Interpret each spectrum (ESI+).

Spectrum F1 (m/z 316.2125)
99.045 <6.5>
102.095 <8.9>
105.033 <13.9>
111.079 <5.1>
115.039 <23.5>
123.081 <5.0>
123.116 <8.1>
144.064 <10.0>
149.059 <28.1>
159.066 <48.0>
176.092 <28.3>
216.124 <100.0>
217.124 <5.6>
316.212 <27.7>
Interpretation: Tentatively COC(=O)CCC(=O)OCCN1C(C)(C)CC(O)CC1(C)C (C16H29NO5, [M+H]+). RT = 1.5 min.
Ranked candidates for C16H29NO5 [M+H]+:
- COC(=O)CCC(=O)OCCN1C(C)(C)CC(O)CC1(C)C, p=0.52
- C=C(CC(=O)OC)OOCCN1C(C)(C)CC(O)CC1(C)C, p=0.06
- COC(=O)CCC(=O)OCCN1C(C)(C)CCC(O)C1(C)C, p=0.03
- not listed, p=0.39
Peak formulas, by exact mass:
- 316.212 C16H30NO5+ precursor
- 216.124 C10H18NO4+ (C6H12O lost)
- 176.092 C7H14NO4+ (C9H16O lost)
- 159.066 C7H11O4+ (C9H19NO lost)
- 149.059 C9H9O2+ (C7H21NO3 lost)
- 144.064 C6H10NO3+ (C10H20O2 lost)
- 123.116 C9H15+ (C7H15NO5 lost)
- 115.039 C5H7O3+
- 111.079 C7H11O+
- 105.033 C7H5O+
- 99.045 C5H7O2+

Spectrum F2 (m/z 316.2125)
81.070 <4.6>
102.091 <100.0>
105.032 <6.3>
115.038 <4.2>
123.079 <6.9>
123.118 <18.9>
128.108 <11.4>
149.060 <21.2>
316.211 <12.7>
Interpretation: Ion C16H30NO5+, likely [M+H]+ of C16H29NO5; structure open. RT = 2.3 min.
Ranked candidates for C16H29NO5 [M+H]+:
- COC(=O)CCC(=O)OCCN1C(C)(C)CC(O)CC1(C)C, p=0.21
- COC(=O)CCC(=O)OC1CC(C)(C)N(CCO)C(C)(C)C1 (in silico), p=0.06
- not listed, p=0.73
Peak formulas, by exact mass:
- 316.211 C16H30NO5+ precursor
- 149.060 C9H9O2+ (C7H21NO3 lost)
- 128.108 C7H14NO+ (C9H16O4 lost)
- 115.038 C5H7O3+
- 102.091 C5H12NO+
- 81.070 C6H9+

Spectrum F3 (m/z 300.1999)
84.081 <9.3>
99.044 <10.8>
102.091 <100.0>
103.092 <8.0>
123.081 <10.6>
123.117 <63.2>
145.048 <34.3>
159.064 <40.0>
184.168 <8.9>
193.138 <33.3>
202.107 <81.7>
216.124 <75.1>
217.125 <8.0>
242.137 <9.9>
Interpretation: Likely magnesium adduct ion: MgC12H31NO4Na+. RT = 2.6 min

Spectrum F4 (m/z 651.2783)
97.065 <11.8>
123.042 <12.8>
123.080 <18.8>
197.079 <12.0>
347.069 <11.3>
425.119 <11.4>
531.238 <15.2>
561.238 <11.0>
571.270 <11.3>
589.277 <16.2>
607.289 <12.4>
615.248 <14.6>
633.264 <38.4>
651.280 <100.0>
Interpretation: Ion formula probably C34H44NaO11+. RT = 4.2 min.
Peak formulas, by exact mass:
- 651.280 C34H44NaO11+ precursor
- 633.264 C34H42NaO10+ (H2O lost)
- 607.289 C33H44NaO9+ (CO2 lost)
- 589.277 C33H42NaO8+ (CH2O3 lost)
- 571.270 C33H40NaO7+ (CH4O4 lost)
- 97.065 C6H9O+

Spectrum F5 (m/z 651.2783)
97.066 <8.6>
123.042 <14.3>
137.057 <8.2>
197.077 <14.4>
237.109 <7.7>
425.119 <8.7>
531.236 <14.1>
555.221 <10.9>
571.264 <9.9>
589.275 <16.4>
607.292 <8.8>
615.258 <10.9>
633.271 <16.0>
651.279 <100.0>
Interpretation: Ion formula probably C34H44NaO11+. RT = 4.3 min.
Peak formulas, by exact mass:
- 651.279 C34H44NaO11+ precursor
- 589.275 C33H42NaO8+ (CH2O3 lost)
- 571.264 C33H40NaO7+ (CH4O4 lost)
- 97.066 C6H9O+

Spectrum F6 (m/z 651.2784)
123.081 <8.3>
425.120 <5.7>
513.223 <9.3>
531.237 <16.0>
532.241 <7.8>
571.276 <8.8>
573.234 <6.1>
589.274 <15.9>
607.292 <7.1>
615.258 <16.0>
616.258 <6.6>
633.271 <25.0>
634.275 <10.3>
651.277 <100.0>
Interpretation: Neutral losses: 2 H2O to 615.258, C6H6 to 573.234. No confident formula. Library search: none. RT = 4.3 min

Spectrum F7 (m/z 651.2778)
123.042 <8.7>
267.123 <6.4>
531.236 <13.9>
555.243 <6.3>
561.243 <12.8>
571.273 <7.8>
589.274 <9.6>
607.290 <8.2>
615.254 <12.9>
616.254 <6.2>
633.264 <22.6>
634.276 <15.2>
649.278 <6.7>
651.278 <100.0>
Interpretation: Ion formula probably C34H44NaO11+. RT = 4.4 min.
Peak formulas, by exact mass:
- 651.278 C34H44NaO11+ precursor
- 633.264 C34H42NaO10+ (H2O lost)
- 607.290 C33H44NaO9+ (CO2 lost)
- 589.274 C33H42NaO8+ (CH2O3 lost)
- 267.123 C14H19O5+

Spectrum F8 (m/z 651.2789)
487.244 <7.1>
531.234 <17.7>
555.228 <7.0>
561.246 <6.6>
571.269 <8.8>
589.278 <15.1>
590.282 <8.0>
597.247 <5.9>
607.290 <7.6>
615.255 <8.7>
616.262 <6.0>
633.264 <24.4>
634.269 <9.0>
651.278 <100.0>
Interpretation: Neutral losses: H2O to 633.264, 2 H2O to 615.255, CO2 to 607.290, 3 H2O to 597.247. Candidate ion formulas, none certain: C34H44NaO11+, score 0.09. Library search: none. RT = 4.5 min

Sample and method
Acquired on: impact HD
Study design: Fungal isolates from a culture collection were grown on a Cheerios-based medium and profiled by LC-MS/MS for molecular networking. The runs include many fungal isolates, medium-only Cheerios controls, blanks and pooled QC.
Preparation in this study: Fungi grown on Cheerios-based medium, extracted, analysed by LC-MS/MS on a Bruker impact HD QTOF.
Sample metadata: method: LC-MS/MS, Bruker impact HD; medium: Cheerios-based medium; run type: medium control
Study: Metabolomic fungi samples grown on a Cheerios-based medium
